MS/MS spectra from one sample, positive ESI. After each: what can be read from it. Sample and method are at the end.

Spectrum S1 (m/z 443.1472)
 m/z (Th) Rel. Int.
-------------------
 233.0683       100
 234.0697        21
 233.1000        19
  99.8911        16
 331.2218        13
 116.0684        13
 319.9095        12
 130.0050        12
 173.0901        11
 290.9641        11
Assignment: [2M+Na]+ of C13H10N2O; best candidate, uncertain: Pyocyanin, C[n+]1c2ccccc2nc2c([O-])cccc21. Another ion of the same compound would help confirm this. Retention 158 s.
Peak assignments: 233.0683 C13H10N2NaO+

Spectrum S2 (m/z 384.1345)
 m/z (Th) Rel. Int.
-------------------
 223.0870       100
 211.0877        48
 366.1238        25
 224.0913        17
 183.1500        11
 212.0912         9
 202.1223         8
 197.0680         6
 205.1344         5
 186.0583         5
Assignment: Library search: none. No formula scored well. Mass differences fit H2O to 366.1238. Retention 236 s.

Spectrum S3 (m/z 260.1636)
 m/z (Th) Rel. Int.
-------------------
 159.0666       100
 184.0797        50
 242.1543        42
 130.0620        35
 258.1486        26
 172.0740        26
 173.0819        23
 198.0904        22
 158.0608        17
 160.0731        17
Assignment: Ion formula C16H22NO2+; adduct and structure open. Retention 265 s.

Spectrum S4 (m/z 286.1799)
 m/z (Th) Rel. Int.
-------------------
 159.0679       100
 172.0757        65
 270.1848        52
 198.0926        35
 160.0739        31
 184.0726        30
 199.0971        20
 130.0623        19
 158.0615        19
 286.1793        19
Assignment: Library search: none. Ranked ion formulas (unconfirmed): C18H24NO2+, score 0.78. The first would be C18H23NO2 as [M+H]+. Assuming C18H24NO2+: assigned ions: 198.0926 C13H12NO+, 172.0757 C11H10NO+. Retention 313 s.

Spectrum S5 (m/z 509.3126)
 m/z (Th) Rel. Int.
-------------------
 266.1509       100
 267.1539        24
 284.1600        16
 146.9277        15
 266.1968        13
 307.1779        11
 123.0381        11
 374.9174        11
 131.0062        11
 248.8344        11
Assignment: Best ion formula, uncertain: C32H42N2NaO2+. Another ion of the same compound would help confirm this. Retention 324 s.
Peak assignments: 266.1509 C16H21NNaO+; 284.1600 C16H23NNaO2+

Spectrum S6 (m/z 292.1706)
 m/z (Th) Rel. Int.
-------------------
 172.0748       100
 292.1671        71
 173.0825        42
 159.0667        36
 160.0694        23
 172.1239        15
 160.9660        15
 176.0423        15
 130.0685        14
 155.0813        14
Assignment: Ion C20H22NO+, likely [M+H]+ of C20H21NO; structure open. Retention 333 s.
Peak assignments: 172.0748 C11H10NO+ (loss of C9H12); 292.1671 precursor

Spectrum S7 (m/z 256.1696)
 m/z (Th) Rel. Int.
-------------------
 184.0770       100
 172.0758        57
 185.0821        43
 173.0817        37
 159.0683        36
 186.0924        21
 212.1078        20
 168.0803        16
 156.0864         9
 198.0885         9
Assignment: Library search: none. Ranked ion formulas (unconfirmed): C17H22NO+, score 0.95. The first would be C17H21NO as [M+H]+. Assuming C17H22NO+: assigned ions: 212.1078 C14H14NO+, 186.0924 C12H12NO+, 184.0770 C12H10NO+, 172.0758 C11H10NO+, 168.0803 C12H10N+. Retention 338 s.

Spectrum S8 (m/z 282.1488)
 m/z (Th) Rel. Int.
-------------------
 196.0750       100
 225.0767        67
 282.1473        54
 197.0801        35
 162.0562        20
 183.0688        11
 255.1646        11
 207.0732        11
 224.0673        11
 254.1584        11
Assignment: Ion C18H20NO2+, likely [M+H]+ of C18H19NO2; structure open. Retention 355 s.
Candidates for C18H19NO2 [M+H]+, with the chance of each: 6% 2-butyl-1-ethyl-9H-carbazole-3,4-dione, CCCCC1=C(CC)c2[nH]c3ccccc3c2C(=O)C1=O; 3% 2-methyl-1-pentyl-9H-carbazole-3,4-dione, CCCCCC1=C(C)C(=O)C(=O)c2c1[nH]c1ccccc21 (in silico); 3% CCCCC12CCC(=O)C(C#N)=C1c1ccc(O)cc1C2; 88% other
Peak assignments: 162.0562 C9H8NO2+ (loss of C9H12); 196.0750 C13H10NO+ (loss of C5H10O); 282.1473 precursor

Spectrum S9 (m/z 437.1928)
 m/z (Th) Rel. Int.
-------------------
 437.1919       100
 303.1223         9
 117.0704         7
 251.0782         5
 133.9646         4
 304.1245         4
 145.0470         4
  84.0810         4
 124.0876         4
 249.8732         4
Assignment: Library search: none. No formula scored well. Low-mass fragments fit 117.0704 C9H9+, 84.0810 C5H10N+. Retention 364 s.

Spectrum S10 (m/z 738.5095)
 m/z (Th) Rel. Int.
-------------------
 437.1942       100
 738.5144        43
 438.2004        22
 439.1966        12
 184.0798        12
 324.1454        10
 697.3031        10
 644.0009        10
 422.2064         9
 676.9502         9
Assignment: Best ion formula, uncertain: C41H73NO8P+. Retention 371 s.

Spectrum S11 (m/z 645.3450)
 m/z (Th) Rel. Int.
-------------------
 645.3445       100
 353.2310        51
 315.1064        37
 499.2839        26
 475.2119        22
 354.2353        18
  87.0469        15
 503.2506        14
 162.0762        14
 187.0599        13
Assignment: Best ion formula, uncertain: C30H54NaO13+. Retention 377 s.
Candidates for C30H54O13 [M+Na]+, with the chance of each: 7% CCCCCCCC(CC(=O)O)OC(=O)CC(CCCCC)OC1OC(C)C(O)C(O)C1OC1OC(C)C(O)C(O)C1O; 6% CCCCCCC(CC(=O)O)OC(=O)CC(CCCCCC)OC1OC(C)C(O)C(O)C1OC1OC(C)C(O)C(O)C1O; 87% other
Peak assignments: 187.0599 C8H11O5+; 475.2119 C20H36NaO11+ (loss of C10H18O2); 499.2839 C24H44NaO9+ (loss of C6H10O4); 645.3445 precursor

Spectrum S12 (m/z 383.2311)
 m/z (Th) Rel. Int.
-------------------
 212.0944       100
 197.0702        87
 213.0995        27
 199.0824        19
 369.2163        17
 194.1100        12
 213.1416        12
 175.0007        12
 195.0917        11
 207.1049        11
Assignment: Best ion formula, uncertain: C23H31N2O3+. A better scan would help confirm this. Retention 392 s.
Candidates for C23H30N2O3 [M+H]+, with the chance of each: 24% CCC(C)C(=O)C(CCC(C)=O)C(=N)c1c(O)ccc2cc(N(C)C)ccc12; 76% other
Peak assignments: 195.0917 C13H11N2+ (loss of C10H20O3); 197.0702 C12H9N2O+ (loss of C11H22O2); 369.2163 C22H29N2O3+ (loss of CH2)

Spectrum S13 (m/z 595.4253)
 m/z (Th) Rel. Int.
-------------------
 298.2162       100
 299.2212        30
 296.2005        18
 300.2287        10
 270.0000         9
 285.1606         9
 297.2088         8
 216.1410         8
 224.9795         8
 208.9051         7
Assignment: Best ion formula, uncertain: C40H55N2O2+. Retention 393 s.
Peak assignments: 285.1606 C17H21N2O2+; 296.2005 C20H26NO+; 298.2162 C20H28NO+

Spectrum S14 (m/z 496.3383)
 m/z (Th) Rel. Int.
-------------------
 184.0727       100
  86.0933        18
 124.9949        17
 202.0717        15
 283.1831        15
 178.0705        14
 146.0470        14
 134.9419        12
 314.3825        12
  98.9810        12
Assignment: Best ion formula, uncertain: C24H51NO7P+. Retention 397 s.

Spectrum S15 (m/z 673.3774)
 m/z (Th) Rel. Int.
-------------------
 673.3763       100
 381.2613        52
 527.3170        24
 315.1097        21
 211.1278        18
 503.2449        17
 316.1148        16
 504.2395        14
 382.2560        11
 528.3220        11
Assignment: Ion C32H58NaO13+, likely [M+Na]+ of C32H58O13; structure open. Retention 411 s.
Candidates for C32H58O13 [M+Na]+, with the chance of each: 38% Rha-Rha-C10-C10, CCCCCCCC(CC(=O)O)OC(=O)CC(CCCCCCC)OC1OC(C)C(O)C(O)C1OC1OC(C)C(O)C(O)C1O; 8% CCCCCCCC(CC(=O)O)OC(=O)CC(CCCCCCC)OC1OC(C)C(O)C(OC2OC(C)C(O)C(O)C2O)C1O; 7% CCCCCC(C)C(CC(=O)O)OC(=O)CC(OC1OC(C)C(O)C(O)C1OC1OC(C)C(O)C(O)C1O)C(C)CCCCC; 47% other
Peak assignments: 315.1097 C14H19O8+; 527.3170 C26H48NaO9+ (loss of C6H10O4); 673.3763 precursor

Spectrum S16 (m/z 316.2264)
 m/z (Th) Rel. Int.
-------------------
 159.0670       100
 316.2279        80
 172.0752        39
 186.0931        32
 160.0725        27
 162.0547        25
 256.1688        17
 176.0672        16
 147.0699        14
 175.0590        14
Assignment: Ion C20H30NO2+, likely [M+H]+ of C20H29NO2; structure open. Retention 425 s.

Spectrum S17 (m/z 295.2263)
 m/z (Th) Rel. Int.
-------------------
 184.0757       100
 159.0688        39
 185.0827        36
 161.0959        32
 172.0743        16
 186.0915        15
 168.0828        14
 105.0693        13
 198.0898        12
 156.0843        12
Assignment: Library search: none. No formula scored well. Retention 428 s.

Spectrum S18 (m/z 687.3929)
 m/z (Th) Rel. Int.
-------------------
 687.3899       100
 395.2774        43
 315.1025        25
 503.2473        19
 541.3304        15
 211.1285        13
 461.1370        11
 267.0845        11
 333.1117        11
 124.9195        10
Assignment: Best ion formula, uncertain: C33H60NaO13+. Retention 433 s.
Peak assignments: 541.3304 C27H50NaO9+ (loss of C6H10O4); 687.3899 precursor

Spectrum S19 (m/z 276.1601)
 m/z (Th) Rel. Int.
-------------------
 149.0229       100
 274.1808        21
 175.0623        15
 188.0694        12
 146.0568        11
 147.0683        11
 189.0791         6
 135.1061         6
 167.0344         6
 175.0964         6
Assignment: Ion C16H22NO3+, likely [M+H]+ of C16H21NO3; structure open. Retention 441 s.
Peak assignments: 149.0229 C8H5O3+ (loss of C8H17N); 188.0694 C11H10NO2+ (loss of C5H12O)

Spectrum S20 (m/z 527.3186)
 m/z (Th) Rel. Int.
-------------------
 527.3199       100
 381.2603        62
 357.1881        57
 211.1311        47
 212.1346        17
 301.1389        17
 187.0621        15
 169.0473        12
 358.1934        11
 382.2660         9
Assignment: Tentatively Rha-C10-C10, CCCCCCCC(CC(=O)O)OC(=O)CC(CCCCCCC)OC1OC(C)C(O)C(O)C1O or a related isomer (C26H48O9, [M+Na]+). Retention 441 s.
Candidates for C26H48O9 [M+Na]+, with the chance of each: 54% Rha-C10-C10, CCCCCCCC(CC(=O)O)OC(=O)CC(CCCCCCC)OC1OC(C)C(O)C(O)C1O; 4% CCCCCCCCC(OC(=O)CC(CCCCCCC)OC1OC(C)C(O)C(O)C1O)C(=O)O; 42% other
Peak assignments: 169.0473 C6H10NaO4+; 211.1311 C10H20NaO3+; 381.2603 C20H38NaO5+ (loss of C6H10O4); 527.3199 precursor

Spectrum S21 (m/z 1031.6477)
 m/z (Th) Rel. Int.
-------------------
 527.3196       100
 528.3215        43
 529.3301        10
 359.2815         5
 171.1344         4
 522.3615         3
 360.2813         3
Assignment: Best ion formula, uncertain: C52H96NaO18+. Some main peaks are unassigned, so the spectrum may be mixed. Retention 443 s.

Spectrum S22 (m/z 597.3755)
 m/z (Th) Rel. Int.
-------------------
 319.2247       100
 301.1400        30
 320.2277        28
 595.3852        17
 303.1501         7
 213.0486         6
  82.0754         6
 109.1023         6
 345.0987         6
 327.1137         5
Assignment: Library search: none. No formula scored well. Low-mass fragments fit 109.1023 C8H13+. Retention 443 s.

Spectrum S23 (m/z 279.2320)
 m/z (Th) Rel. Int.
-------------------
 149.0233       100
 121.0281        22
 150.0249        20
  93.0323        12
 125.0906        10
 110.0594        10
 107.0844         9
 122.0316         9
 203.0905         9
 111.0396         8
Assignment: Best ion formula, uncertain: C16H32NaO2+. Another ion of the same compound would help confirm this. Some main peaks are unassigned, so the spectrum may be mixed. Retention 444 s.

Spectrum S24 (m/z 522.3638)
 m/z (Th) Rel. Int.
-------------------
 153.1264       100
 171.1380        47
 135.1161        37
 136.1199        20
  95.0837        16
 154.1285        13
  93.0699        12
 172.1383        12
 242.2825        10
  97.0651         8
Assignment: [M+NH4]+ of C26H48O9; probably Rha-C10-C10, CCCCCCCC(CC(=O)O)OC(=O)CC(CCCCCCC)OC1OC(C)C(O)C(O)C1O or a near isomer. Retention 444 s.
Candidates for C26H48O9 [M+NH4]+, with the chance of each: 43% Rha-C10-C10, CCCCCCCC(CC(=O)O)OC(=O)CC(CCCCCCC)OC1OC(C)C(O)C(O)C1O; 57% other
Peak assignments: 93.0699 C7H9+; 97.0651 C6H9O+; 135.1161 C10H15+; 153.1264 C10H17O+; 171.1380 C10H19O2+; 242.2825 C16H36N+

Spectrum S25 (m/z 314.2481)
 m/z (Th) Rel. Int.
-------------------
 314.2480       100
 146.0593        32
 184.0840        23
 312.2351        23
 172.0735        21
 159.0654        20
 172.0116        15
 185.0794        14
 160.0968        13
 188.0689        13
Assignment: Best ion formula, uncertain: C21H32NO+. A better scan would help confirm this. Some main peaks are unassigned, so the spectrum may be mixed. Retention 446 s.

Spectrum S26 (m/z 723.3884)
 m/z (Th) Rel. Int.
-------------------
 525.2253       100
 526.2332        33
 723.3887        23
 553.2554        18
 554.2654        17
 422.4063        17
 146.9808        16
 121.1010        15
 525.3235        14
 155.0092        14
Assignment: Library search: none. No formula scored well. Low-mass fragments fit 121.1010 C9H13+. Retention 455 s.

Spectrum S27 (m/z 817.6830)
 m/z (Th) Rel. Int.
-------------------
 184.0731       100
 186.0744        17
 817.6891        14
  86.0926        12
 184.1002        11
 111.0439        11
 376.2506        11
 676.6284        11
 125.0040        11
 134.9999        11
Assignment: Best ion formula, uncertain: C46H94N2O7P+. Retention 468 s.
Peak assignments: 111.0439 C6H7O2+; 184.0731 C5H15NO4P+; 817.6891 precursor

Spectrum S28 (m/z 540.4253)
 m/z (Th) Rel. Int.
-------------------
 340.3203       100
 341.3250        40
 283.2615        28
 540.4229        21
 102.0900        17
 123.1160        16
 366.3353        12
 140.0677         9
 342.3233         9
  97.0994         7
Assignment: Best ion formula, uncertain: C31H58NO6+. Retention 469 s.
Peak assignments: 123.1160 C9H15+; 283.2615 C18H35O2+; 340.3203 C21H42NO2+; 366.3353 C23H44NO2+ (loss of C8H14O4); 540.4229 precursor

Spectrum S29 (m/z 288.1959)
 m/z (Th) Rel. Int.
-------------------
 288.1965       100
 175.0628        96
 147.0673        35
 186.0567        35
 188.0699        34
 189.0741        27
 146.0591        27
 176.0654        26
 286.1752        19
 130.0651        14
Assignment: Ion formula C18H26NO2+; adduct and structure open. Retention 470 s.

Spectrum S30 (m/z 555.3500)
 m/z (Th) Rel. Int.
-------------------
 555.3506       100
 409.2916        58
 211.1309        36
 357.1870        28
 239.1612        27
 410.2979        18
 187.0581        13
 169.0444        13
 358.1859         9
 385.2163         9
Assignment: Tentatively CCCCCCCCCC(CC(=O)O)OC(=O)CC(CCCCCCC)OC1OC(C)C(O)C(O)C1O or a related isomer (C28H52O9, [M+Na]+). Class: Fatty Acyls. A better scan would help confirm this. Retention 487 s.
Candidates for C28H52O9 [M+Na]+, with the chance of each: 36% CCCCCCCCCC(CC(=O)O)OC(=O)CC(CCCCCCC)OC1OC(C)C(O)C(O)C1O; 13% CCCCCCCCCC(CC(=O)OC(CCCCCCC)CC(=O)O)OC1OC(C)C(O)C(O)C1O; 51% other
Peak assignments: 187.0581 C6H12NaO5+; 211.1309 C10H20NaO3+; 239.1612 C12H24NaO3+; 357.1870 C16H30NaO7+ (loss of C12H22O2); 409.2916 C22H42NaO5+ (loss of C6H10O4); 555.3506 precursor

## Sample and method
Organism listed for the study: Homo sapiens
Acquired on: maXis
Preparation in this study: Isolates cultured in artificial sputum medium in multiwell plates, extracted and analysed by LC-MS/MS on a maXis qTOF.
Medium: artificial sputum medium
Material: culture
Dataset: CF Strains ASM Media
